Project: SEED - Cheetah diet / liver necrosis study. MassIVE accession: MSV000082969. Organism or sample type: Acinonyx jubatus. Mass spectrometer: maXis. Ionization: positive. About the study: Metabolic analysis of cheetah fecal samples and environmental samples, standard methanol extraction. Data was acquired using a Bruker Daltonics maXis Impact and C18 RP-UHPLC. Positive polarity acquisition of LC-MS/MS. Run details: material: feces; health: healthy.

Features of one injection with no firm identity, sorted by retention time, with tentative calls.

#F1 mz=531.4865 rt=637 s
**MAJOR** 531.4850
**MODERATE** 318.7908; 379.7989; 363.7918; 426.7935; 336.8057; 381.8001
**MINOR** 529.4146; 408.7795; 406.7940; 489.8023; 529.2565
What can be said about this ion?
Composition C32H64N2NaO2+; not identified further. This ion alone may not settle the call.

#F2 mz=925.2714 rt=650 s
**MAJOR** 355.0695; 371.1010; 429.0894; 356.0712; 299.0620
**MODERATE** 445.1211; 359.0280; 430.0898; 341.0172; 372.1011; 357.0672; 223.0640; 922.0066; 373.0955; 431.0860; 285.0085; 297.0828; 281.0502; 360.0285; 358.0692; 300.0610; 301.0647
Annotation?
Likely siloxane background ion.

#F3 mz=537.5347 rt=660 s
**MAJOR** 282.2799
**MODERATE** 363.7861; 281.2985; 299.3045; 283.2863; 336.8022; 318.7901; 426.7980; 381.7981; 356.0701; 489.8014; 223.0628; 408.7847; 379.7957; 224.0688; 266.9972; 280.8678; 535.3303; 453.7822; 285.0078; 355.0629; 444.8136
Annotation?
Tentatively N-[2-(hexadecanoylamino)ethyl]hexadecanamide, CCCCCCCCCCCCCCCC(=O)NCCNC(=O)CCCCCCCCCCCCCCC or a related isomer (C34H68N2O2, [M+H]+).
